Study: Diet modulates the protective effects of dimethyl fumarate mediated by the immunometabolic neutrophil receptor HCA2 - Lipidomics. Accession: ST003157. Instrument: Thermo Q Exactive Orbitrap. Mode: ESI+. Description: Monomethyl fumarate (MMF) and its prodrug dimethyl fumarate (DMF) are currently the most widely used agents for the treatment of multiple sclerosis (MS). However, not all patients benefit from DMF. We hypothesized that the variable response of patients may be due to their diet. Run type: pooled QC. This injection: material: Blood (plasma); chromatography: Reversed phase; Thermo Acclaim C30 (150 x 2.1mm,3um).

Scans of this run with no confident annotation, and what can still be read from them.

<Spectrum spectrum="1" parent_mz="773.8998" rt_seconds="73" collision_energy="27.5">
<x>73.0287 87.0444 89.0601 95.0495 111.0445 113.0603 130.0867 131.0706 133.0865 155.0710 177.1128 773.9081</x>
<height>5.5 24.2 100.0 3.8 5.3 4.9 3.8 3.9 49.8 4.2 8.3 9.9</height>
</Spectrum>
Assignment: By mass alone: 89.0601 C4H9O2+, 87.0444 C4H7O2+, 73.0287 C3H5O2+. Possible markers: 89.0601 (polyethylene glycol unit).

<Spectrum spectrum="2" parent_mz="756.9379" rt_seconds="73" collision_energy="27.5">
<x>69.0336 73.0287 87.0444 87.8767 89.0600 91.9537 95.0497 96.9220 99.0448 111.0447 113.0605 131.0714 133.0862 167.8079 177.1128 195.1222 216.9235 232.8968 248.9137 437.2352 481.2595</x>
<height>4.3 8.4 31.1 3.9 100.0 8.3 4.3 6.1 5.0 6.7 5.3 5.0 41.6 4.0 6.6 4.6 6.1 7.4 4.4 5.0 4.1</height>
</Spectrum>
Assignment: By mass alone: 113.0605 C6H9O2+, 89.0600 C4H9O2+, 87.0444 C4H7O2+, 73.0287 C3H5O2+. Possible markers: 89.0600 (polyethylene glycol unit).

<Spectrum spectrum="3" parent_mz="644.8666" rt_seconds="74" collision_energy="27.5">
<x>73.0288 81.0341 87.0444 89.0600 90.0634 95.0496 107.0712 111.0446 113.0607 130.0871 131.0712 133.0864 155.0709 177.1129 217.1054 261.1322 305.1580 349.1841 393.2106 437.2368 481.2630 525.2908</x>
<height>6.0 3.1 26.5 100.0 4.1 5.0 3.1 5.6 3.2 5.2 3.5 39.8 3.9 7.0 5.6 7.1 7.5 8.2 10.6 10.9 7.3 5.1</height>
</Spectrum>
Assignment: By mass alone: 89.0600 C4H9O2+, 87.0444 C4H7O2+, 73.0288 C3H5O2+. Possible markers: 89.0600 (polyethylene glycol unit). The spectrum may be mixed.

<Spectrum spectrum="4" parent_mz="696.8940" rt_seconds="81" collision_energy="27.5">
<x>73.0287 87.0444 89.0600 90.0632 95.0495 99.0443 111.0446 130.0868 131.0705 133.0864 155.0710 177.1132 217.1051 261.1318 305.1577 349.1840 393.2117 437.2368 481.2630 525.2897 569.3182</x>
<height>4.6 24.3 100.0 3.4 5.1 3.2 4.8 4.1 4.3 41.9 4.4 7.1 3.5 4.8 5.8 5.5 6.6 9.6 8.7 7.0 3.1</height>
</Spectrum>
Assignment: Likely multiply charged ion. This ion alone may not settle the call.

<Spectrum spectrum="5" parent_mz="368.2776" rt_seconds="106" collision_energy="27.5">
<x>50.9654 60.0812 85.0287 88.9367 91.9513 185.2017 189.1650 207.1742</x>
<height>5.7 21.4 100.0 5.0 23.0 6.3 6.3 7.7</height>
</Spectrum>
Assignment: Formula candidates: C21H38NO4+ (63% of fragment height). By mass alone: 85.0287 C4H5O2+, 60.0812 C3H10N+. Possible markers: 85.0287 (the acylcarnitine marker).

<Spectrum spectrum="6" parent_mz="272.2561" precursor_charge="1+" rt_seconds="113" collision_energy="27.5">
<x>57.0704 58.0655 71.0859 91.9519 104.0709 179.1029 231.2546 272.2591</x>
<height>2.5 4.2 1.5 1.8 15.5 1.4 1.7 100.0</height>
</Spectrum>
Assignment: [M+H]+ of C16H33NO2; probably 2-(Dodecyldimethylammonio)acetate, CCCCCCCCCCCC[N+](C)(C)CC(=O)[O-] or a near isomer. Likely class: Carboxylic acids and derivatives.
Assigned peaks: 272.2591 = precursor; 104.0709 = C4H10NO2+; 71.0859 = C5H11+; 58.0655 = C3H8N+; 57.0704 = C4H9+
Structure candidates for C16H33NO2 [M+H]+, most likely first: 2-(Dodecyldimethylammonio)acetate, CCCCCCCCCCCC[N+](C)(C)CC(=O)[O-], p=81%; other, p=19%

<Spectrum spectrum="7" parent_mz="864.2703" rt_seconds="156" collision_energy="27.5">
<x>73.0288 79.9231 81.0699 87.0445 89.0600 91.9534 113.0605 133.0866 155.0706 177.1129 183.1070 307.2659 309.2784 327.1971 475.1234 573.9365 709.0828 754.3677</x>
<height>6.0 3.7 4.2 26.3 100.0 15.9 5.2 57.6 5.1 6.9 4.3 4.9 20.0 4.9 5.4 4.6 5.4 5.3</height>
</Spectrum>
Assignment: By mass alone: 113.0605 C6H9O2+, 89.0600 C4H9O2+, 87.0445 C4H7O2+, 73.0288 C3H5O2+. Possible markers: 89.0600 (polyethylene glycol unit).

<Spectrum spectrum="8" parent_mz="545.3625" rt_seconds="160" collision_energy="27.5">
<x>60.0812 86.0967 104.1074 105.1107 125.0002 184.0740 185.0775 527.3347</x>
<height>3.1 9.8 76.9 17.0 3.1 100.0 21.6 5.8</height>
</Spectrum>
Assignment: By mass alone: 104.1074 C5H14NO+, 86.0967 C5H12N+. Possible markers: 104.1074 (choline). The spectrum may be mixed.

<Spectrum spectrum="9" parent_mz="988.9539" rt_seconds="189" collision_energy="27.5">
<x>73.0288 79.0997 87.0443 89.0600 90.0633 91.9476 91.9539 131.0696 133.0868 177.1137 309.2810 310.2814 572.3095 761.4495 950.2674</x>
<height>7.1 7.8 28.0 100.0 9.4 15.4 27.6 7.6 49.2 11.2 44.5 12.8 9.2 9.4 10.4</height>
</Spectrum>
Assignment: By mass alone: 133.0868 C6H13O3+, 89.0600 C4H9O2+, 87.0443 C4H7O2+, 73.0288 C3H5O2+. Possible markers: 133.0868 (polyethylene glycol unit), 89.0600 (polyethylene glycol unit).

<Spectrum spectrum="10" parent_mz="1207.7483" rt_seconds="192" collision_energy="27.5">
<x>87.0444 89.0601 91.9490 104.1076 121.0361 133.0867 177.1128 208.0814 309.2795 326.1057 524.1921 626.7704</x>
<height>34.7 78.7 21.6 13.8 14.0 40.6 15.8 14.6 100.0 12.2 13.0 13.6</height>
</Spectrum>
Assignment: By mass alone: 104.1076 C5H14NO+, 89.0601 C4H9O2+, 87.0444 C4H7O2+. Possible markers: 89.0601 (polyethylene glycol unit).

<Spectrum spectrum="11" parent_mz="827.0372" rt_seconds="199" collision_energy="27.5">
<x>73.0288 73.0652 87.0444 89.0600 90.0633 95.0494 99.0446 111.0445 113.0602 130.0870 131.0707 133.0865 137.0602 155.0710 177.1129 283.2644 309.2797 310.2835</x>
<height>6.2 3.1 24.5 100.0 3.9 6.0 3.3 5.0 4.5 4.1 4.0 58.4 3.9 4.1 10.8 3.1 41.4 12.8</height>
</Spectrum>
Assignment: By mass alone: 89.0600 C4H9O2+, 87.0444 C4H7O2+, 73.0288 C3H5O2+. Possible markers: 89.0600 (polyethylene glycol unit).

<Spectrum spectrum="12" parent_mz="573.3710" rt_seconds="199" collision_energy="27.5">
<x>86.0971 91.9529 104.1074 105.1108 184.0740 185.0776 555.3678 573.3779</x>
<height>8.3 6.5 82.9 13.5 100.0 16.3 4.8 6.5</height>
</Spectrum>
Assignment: Tentatively the lipid LPC 22:4 (C30H54NO7P, [M+H]+). The selected precursor is its M+1 isotope peak.

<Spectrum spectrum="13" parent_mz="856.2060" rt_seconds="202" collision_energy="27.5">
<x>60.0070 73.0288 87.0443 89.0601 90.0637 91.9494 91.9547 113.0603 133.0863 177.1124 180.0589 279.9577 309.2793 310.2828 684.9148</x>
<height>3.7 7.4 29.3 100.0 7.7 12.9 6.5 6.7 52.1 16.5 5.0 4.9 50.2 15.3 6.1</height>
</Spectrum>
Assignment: By mass alone: 89.0601 C4H9O2+, 87.0443 C4H7O2+, 73.0288 C3H5O2+. Possible markers: 89.0601 (polyethylene glycol unit).

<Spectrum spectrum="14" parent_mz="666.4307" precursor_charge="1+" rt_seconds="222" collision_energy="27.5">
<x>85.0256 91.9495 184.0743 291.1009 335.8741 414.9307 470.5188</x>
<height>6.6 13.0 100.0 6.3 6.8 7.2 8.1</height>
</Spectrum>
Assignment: Tentative composition C33H65NO10P+. A better scan would help confirm this.
Assigned peaks: 184.0743 = C5H15NO4P+

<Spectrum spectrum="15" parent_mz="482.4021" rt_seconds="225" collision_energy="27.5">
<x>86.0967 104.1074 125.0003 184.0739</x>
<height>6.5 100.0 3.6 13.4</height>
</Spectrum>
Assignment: Tentative composition C25H56NO7+. The spectrum may be mixed.

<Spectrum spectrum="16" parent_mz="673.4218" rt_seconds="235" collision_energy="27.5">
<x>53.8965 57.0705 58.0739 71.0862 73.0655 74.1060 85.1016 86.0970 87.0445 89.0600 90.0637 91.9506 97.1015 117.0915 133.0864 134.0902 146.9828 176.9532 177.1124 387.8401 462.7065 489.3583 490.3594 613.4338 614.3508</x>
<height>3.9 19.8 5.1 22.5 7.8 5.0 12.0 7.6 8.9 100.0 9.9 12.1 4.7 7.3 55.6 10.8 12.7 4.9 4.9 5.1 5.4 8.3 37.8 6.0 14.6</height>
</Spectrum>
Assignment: By mass alone: 89.0600 C4H9O2+, 87.0445 C4H7O2+, 86.0970 C5H12N+, 85.1016 C6H13+, 73.0655 C4H9O+, 71.0862 C5H11+, 57.0705 C4H9+. Possible markers: 89.0600 (polyethylene glycol unit). The spectrum may be mixed.
